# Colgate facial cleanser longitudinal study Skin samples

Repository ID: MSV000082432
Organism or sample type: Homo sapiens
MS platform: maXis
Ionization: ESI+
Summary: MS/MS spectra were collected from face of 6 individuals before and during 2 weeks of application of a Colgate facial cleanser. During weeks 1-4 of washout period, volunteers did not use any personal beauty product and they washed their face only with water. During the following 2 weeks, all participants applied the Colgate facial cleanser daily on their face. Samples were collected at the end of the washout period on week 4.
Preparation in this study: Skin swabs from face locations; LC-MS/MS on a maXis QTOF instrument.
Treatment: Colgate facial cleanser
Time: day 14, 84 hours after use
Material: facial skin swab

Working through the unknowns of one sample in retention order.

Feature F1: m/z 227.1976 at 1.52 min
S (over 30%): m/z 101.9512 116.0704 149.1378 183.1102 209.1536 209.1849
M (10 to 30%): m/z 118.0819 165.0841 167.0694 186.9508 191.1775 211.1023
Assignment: Mass differences fit 2 H2O to 191.1775. Formula: undetermined. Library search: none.

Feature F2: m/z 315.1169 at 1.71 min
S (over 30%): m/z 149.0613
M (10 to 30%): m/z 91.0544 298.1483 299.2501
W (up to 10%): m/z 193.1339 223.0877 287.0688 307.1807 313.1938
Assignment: Fragments with one fitting formula: 91.0544 C7H7+. Ranked ion formulas (unconfirmed): C17H19N2O2S+, score 0.16. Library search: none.

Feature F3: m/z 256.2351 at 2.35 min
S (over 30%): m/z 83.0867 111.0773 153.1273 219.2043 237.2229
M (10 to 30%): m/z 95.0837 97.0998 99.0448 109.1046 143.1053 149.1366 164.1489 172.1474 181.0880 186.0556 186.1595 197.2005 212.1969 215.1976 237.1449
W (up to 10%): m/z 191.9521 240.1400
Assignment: Best ion formula, uncertain: C16H31O2+. What was isolated is the M+1 isotope of that ion.
